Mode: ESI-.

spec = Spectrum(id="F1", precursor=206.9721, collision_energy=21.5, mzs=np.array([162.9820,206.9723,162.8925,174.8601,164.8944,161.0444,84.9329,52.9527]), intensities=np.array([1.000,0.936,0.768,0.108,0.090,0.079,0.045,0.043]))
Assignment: Likely inorganic or metal-containing ion. Confidence 0.80. tR 4.9 min.

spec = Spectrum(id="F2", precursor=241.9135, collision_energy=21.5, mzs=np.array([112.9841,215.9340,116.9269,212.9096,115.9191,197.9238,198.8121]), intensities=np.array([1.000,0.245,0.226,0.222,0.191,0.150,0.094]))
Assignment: Likely inorganic or metal-containing ion. Confidence 0.80. tR 4.9 min.

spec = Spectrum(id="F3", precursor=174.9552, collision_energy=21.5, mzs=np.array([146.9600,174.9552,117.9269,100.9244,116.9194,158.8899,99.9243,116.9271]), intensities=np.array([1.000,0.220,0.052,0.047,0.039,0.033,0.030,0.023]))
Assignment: Likely inorganic or metal-containing ion. Confidence 0.80. tR 4.9 min.

spec = Spectrum(id="F4", charge="1-", precursor=480.3094, collision_energy=21.5, mzs=np.array([480.3095,283.2642,196.0371,59.0617]), intensities=np.array([1.000,0.960,0.104,0.024]), ann=["precursor","C18H35O2-","C5H11NO5P-",""])
Assignment: Tentatively the lipid LPE 18:0 (C23H48NO7P, [M-H]-). Confidence 0.67. tR 4.9 min.

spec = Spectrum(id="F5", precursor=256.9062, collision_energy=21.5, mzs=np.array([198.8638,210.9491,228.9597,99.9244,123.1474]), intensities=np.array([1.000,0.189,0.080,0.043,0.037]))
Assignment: Likely inorganic or metal-containing ion. A better scan would help confirm this. Confidence 0.78. tR 5.0 min.

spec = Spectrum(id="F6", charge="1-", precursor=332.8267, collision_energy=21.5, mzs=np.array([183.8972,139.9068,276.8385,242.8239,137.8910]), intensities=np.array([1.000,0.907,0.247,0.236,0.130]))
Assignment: Likely inorganic or metal-containing ion. Confidence 0.80. tR 5.0 min.

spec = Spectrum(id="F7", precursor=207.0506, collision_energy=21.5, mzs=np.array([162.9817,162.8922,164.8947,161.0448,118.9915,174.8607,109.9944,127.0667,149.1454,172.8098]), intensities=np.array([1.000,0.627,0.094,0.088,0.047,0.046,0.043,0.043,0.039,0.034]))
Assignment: Likely inorganic or metal-containing ion. Confidence 0.80. The spectrum may be mixed. tR 5.0 min.

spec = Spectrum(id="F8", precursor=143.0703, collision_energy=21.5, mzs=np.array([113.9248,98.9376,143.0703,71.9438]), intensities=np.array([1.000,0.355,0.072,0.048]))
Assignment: Likely inorganic or metal-containing ion. A better scan would help confirm this. Confidence 0.78. The spectrum may be mixed. tR 5.0 min.

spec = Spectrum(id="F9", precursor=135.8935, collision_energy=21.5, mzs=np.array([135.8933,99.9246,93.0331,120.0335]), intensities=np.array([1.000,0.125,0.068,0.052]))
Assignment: Likely inorganic or metal-containing ion. A better scan would help confirm this. Confidence 0.78. tR 5.0 min.

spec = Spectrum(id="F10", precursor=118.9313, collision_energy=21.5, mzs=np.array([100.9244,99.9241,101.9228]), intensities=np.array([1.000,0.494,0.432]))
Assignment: Likely inorganic or metal-containing ion. Confidence 0.80. The spectrum may be mixed. tR 5.0 min.

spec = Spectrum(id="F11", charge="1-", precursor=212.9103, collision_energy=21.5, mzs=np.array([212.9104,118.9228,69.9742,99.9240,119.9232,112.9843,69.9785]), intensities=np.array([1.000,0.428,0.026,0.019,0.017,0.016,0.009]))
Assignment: Likely inorganic or metal-containing ion. Confidence 0.80. tR 5.0 min.

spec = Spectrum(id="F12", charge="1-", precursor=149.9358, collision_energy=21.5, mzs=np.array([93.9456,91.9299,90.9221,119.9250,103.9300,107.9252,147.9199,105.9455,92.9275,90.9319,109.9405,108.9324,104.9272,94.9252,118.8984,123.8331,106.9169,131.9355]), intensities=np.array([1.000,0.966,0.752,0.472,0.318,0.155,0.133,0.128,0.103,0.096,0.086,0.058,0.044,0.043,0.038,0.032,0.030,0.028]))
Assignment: Likely inorganic or metal-containing ion. Confidence 0.80. tR 5.0 min.

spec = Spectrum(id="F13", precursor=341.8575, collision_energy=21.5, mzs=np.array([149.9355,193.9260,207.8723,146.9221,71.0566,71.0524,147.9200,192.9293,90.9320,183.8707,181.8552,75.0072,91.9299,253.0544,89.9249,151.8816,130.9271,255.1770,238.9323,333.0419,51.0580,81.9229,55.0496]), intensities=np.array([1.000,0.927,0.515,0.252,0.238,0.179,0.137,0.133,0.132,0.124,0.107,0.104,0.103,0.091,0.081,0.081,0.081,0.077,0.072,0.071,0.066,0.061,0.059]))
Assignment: Likely inorganic or metal-containing ion. Confidence 0.80. tR 5.0 min.

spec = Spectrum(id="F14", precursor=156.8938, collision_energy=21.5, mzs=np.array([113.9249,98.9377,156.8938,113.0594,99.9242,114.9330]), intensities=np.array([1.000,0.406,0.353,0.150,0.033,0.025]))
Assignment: Likely inorganic or metal-containing ion. Confidence 0.80. The spectrum may be mixed. tR 5.0 min.

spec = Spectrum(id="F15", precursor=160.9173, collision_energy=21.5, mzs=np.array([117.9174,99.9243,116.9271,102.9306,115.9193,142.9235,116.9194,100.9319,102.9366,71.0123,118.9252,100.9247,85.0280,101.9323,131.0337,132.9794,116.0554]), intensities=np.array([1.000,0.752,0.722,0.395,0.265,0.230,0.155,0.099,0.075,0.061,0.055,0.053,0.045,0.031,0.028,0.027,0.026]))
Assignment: Likely inorganic or metal-containing ion. Confidence 0.80. The spectrum may be mixed. tR 5.0 min.

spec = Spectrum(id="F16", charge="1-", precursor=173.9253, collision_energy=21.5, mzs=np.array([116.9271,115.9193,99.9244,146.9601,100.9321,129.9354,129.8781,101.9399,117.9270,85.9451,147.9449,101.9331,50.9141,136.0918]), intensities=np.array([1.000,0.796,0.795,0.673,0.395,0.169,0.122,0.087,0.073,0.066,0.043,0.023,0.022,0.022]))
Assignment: Likely inorganic or metal-containing ion. Confidence 0.80. tR 5.0 min.

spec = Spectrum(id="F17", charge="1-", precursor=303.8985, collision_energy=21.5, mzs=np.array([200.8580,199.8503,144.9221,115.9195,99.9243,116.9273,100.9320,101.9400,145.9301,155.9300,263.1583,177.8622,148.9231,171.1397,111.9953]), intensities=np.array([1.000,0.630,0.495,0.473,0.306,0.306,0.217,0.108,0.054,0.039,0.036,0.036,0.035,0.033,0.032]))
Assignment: Likely inorganic or metal-containing ion. Confidence 0.80. tR 5.0 min.

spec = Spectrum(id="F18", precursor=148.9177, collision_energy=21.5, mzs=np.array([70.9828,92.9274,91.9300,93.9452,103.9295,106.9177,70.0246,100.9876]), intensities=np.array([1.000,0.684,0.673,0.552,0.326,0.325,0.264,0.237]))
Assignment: Likely inorganic or metal-containing ion. Confidence 0.80. tR 5.0 min.

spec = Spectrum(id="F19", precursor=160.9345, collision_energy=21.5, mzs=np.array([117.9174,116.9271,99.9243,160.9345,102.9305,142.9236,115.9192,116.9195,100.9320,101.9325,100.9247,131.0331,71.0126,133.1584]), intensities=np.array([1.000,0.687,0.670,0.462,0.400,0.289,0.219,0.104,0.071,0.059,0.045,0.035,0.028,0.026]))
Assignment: Likely inorganic or metal-containing ion. Confidence 0.80. The spectrum may be mixed. tR 5.0 min.

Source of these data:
Species: Solanum lycopersicum
MS platform: Thermo Q Exactive Plus Orbitrap
Method: C30 reversed phase, negative mode
Extract: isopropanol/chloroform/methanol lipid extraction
Material: roots
Treatment: control (no waterlogging)
Strain: Moneymaker
Sample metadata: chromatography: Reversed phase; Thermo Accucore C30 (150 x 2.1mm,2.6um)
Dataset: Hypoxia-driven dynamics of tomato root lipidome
